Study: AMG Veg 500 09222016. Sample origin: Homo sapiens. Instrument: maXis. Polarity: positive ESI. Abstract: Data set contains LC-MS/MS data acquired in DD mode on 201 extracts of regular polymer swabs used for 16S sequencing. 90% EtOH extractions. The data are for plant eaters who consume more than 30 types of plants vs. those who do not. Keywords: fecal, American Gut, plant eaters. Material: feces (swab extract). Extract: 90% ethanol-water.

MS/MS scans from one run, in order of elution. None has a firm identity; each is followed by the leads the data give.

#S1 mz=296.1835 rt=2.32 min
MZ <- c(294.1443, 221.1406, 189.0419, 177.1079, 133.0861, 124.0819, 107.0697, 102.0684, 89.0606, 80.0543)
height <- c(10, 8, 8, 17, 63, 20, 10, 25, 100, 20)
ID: Best ion formula, uncertain: C16H26NO4+. A better scan would help confirm this.

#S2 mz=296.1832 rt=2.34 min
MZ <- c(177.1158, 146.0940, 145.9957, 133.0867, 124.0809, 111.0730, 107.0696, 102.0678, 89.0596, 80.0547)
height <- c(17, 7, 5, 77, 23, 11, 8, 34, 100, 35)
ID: By mass alone: 107.0696 C4H11O3+, 89.0596 C4H9O2+. Formula: undetermined. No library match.

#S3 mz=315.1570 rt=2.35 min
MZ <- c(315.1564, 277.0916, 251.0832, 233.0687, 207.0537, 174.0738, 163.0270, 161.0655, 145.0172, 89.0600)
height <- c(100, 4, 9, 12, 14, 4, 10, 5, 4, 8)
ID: By mass alone: 89.0600 C4H9O2+. Formula: undetermined. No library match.

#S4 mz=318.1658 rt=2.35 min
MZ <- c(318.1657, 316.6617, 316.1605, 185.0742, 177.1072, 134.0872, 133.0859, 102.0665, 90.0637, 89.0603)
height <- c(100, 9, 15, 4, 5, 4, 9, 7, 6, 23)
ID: By mass alone: 133.0859 C6H13O3+, 89.0603 C4H9O2+. Formula: undetermined. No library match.

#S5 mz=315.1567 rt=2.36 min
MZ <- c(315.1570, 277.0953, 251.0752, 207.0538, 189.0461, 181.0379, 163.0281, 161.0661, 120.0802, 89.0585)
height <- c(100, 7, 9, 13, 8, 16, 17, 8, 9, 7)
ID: By mass alone: 120.0802 C8H10N+. Formula: undetermined. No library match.

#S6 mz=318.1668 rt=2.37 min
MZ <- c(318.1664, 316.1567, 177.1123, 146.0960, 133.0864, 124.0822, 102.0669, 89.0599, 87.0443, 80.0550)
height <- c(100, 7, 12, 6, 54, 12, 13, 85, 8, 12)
assignment <- c("C16H25NNaO4+ precursor", NA, NA, "C10H12N+ (C6H13NaO4 lost)", NA, NA, NA, NA, "C4H7O2+", NA)
ID: Best ion formula, uncertain: C16H25NNaO4+. This ion alone may not settle the call. Confidence 0.69.

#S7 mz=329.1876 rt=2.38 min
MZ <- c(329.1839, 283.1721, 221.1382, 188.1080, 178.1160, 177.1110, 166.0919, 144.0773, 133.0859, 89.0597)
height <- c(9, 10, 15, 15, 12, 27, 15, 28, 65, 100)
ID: By mass alone: 133.0859 C6H13O3+, 89.0597 C4H9O2+. Tentative formulas, best first: C17H30O4P+, score 0.12. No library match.

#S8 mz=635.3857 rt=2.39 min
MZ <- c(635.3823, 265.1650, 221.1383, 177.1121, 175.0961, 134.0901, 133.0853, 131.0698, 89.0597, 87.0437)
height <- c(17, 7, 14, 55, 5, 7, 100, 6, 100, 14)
assignment <- c("C28H59O15+ precursor", "C12H25O6+ (*CCOCCOCCOCCOCCOCCO)", "C10H21O5+ (*CCOCCOCCOCCOCCO)", "C8H17O4+ (*CCOCCOCCOCCO)", "C8H15O4+", NA, "C6H13O3+ (*CCOCCOCCO)", "C6H11O3+", "C4H9O2+ (*CCOCCO)", "C4H7O2+")
ID: Likely HO-PEG14-OH, OCCOCCOCCOCCOCCOCCOCCOCCOCCOCCOCCOCCOCCOCCO (C28H58O15, [M+H]+). Confidence 0.81.
Chance of each structure for C28H58O15 [M+H]+: HO-PEG14-OH, OCCOCCOCCOCCOCCOCCOCCOCCOCCOCCOCCOCCOCCOCCO (0.81); none of these (0.19)

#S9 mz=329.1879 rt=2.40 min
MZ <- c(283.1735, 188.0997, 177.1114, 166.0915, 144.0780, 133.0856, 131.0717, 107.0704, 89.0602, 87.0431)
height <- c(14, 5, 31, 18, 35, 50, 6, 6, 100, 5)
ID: By mass alone: 107.0704 C4H11O3+, 89.0602 C4H9O2+. Tentative formulas, best first: C17H30O4P+, score 0.13. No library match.

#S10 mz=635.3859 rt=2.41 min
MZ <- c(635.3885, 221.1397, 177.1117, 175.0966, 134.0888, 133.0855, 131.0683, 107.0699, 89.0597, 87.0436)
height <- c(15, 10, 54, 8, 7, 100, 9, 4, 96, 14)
assignment <- c("C28H59O15+ precursor", NA, "C8H17O4+ (*CCOCCOCCOCCO)", "C8H15O4+", NA, "C6H13O3+ (*CCOCCOCCO)", NA, "C4H11O3+ (*OCCOCCO)", "C4H9O2+ (*CCOCCO)", "C4H7O2+")
ID: Likely HO-PEG14-OH, OCCOCCOCCOCCOCCOCCOCCOCCOCCOCCOCCOCCOCCOCCO (C28H58O15, [M+H]+). Likely class: Organooxygen compounds. Confidence 0.81.
Chance of each structure for C28H58O15 [M+H]+: HO-PEG14-OH, OCCOCCOCCOCCOCCOCCOCCOCCOCCOCCOCCOCCOCCOCCO (0.81); none of these (0.19)

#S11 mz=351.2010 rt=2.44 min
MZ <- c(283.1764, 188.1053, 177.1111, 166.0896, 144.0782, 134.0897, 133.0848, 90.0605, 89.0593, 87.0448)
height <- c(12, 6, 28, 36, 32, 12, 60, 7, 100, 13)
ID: By mass alone: 89.0593 C4H9O2+, 87.0448 C4H7O2+. Formula: undetermined. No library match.

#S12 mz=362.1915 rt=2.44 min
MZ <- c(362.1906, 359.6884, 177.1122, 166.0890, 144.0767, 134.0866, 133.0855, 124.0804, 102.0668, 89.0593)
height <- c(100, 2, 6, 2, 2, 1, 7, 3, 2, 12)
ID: By mass alone: 89.0593 C4H9O2+. Tentative formulas, best first: C15H28N3O7+, score 0.12. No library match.

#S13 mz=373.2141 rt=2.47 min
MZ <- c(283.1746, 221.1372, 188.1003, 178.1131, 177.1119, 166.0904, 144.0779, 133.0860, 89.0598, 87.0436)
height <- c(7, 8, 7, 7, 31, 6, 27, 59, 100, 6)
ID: Reads as magnesium adduct ion (MgC11H33N4O8+). Confidence 0.58.

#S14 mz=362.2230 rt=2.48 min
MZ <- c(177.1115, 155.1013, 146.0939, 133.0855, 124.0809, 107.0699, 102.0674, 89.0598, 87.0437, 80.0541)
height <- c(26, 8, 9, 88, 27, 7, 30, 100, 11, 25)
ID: By mass alone: 107.0699 C4H11O3+, 89.0598 C4H9O2+, 87.0437 C4H7O2+. Formula: undetermined. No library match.

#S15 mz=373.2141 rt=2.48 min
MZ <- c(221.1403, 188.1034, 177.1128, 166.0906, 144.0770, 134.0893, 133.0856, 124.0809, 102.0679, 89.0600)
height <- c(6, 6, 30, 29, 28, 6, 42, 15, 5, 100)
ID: Reads as magnesium adduct ion (MgC11H33N4O8+). Confidence 0.58.

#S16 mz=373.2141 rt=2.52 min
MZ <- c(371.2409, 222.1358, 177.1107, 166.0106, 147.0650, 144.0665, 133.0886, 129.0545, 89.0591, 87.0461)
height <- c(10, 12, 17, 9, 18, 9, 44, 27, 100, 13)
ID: By mass alone: 89.0591 C4H9O2+. Formula: undetermined. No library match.

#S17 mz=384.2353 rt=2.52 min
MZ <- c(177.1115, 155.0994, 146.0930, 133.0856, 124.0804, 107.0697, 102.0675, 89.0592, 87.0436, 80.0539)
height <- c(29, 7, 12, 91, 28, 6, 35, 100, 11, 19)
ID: By mass alone: 107.0697 C4H11O3+, 89.0592 C4H9O2+, 87.0436 C4H7O2+. Formula: undetermined. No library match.

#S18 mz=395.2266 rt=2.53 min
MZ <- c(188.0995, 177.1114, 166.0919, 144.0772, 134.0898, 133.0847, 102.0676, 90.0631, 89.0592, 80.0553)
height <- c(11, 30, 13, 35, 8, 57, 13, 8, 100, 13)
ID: Reads as magnesium adduct ion (MgC18H33N3O5+). Confidence 0.52.

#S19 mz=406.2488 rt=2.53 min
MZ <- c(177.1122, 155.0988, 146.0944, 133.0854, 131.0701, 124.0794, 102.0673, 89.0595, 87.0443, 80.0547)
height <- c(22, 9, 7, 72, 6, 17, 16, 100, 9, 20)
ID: By mass alone: 89.0595 C4H9O2+, 87.0443 C4H7O2+. Formula: undetermined. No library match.

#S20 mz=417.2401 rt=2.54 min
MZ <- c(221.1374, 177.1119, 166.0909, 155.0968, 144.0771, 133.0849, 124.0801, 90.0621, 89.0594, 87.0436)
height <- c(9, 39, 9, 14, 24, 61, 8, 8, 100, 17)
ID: Reads as magnesium adduct ion (MgC13H37N4O9+). Confidence 0.59.

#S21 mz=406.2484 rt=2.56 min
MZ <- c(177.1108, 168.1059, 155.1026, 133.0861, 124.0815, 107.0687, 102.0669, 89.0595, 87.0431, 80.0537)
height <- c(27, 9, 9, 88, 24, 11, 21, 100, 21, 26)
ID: By mass alone: 133.0861 C6H13O3+, 89.0595 C4H9O2+, 87.0431 C4H7O2+. Formula: undetermined. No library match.

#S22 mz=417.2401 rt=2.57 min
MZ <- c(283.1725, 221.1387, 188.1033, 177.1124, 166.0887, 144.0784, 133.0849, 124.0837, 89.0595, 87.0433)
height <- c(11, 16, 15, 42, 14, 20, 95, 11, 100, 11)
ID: By mass alone: 89.0595 C4H9O2+, 87.0433 C4H7O2+. Formula: undetermined. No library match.

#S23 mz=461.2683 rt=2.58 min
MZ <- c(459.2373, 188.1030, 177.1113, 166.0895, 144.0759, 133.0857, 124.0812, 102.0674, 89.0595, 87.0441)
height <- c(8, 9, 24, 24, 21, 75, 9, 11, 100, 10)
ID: By mass alone: 144.0759 C5H10N3O2+, 89.0595 C4H9O2+, 87.0441 C4H7O2+. Formula: undetermined. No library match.

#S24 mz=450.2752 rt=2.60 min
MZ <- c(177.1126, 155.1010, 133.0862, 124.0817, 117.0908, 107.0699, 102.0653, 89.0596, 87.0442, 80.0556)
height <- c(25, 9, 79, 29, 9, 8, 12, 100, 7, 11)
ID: By mass alone: 133.0862 C6H13O3+, 107.0699 C4H11O3+, 102.0653 C3H8N3O+, 89.0596 C4H9O2+, 87.0442 C4H7O2+. Formula: undetermined. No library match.

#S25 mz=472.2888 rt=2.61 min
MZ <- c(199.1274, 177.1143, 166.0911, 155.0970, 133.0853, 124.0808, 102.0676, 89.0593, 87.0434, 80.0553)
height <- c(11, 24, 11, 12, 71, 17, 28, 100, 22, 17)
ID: By mass alone: 89.0593 C4H9O2+, 87.0434 C4H7O2+. Formula: undetermined. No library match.

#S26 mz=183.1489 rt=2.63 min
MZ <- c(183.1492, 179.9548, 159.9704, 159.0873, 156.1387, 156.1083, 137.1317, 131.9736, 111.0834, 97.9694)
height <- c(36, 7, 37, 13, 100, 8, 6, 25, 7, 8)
assignment <- c("C10H19N2O+ precursor", NA, NA, NA, "C9H18NO+ (HCN lost)", NA, NA, NA, NA, NA)
ID: Ion C10H19N2O+, likely [M+H]+ of C10H18N2O; structure open. A better scan would help confirm this. Confidence 0.86.

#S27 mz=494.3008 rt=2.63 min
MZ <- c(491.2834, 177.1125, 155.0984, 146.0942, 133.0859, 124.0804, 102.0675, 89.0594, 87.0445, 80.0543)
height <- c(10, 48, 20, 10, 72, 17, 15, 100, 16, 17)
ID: By mass alone: 133.0859 C6H13O3+, 89.0594 C4H9O2+, 87.0445 C4H7O2+. Formula: undetermined. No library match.

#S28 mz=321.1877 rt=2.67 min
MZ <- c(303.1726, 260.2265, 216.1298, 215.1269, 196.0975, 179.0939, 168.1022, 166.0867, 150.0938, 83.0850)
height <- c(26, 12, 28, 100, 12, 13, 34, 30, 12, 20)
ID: By mass alone: 83.0850 C6H11+. Formula: undetermined. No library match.

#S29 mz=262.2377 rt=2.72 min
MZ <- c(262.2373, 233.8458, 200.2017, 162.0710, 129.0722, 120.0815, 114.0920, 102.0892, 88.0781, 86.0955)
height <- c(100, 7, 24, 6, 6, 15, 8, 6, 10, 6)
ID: Composition C14H32NO3+; not identified further. A better scan would help confirm this.

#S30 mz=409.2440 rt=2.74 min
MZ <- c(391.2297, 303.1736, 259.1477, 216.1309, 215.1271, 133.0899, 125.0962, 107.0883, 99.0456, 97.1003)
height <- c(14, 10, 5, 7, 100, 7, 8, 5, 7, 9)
assignment <- c("C19H35O8+ (H2O lost)", NA, NA, NA, "C11H19O4+ (C8H18O5 lost)", NA, "C8H13O+", NA, NA, "C7H13+")
ID: Ion C19H37O9+, likely [M+H]+ of C19H36O9; structure open. A better scan would help confirm this. Confidence 0.87.
Chance of each structure for C19H36O9 [M+H]+: O=C(O)CCCCCCCC(=O)OCCOCCOCCOCCOCCO (in silico) (0.16); none of these (0.84)

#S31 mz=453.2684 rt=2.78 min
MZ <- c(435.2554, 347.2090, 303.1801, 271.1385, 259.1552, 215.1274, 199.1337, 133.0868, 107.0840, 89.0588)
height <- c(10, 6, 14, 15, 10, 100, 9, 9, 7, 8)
assignment <- c("C21H39O9+ (H2O lost)", NA, "C15H27O6+ (C6H14O4 lost)", "C10H23O8+ (C11H18O2 lost)", NA, "C11H19O4+", "C11H19O3+", NA, NA, "C4H9O2+")
ID: Best ion formula, uncertain: C21H41O10+. Confidence 0.58.
Chance of each structure for C21H40O10 [M+H]+: C#CCOCCOCCOCCOCCOCCOCCOCCOCCOCCO (0.21); none of these (0.79)

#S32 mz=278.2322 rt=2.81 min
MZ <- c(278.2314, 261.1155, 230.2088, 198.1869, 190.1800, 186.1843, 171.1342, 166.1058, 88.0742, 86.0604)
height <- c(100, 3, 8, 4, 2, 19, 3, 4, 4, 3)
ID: Best ion formula, uncertain: C14H32NO4+. A better scan would help confirm this.

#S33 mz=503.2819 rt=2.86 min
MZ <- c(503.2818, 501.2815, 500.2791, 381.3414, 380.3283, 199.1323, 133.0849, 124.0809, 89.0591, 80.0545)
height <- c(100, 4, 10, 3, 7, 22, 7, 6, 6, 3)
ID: By mass alone: 89.0591 C4H9O2+. Formula: undetermined. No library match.

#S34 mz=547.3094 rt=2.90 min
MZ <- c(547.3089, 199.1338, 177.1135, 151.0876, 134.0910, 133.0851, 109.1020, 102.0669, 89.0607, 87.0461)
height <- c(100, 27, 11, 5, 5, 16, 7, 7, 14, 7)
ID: Best ion formula, uncertain: C23H43N6O9+. The call may need more than this one scan.
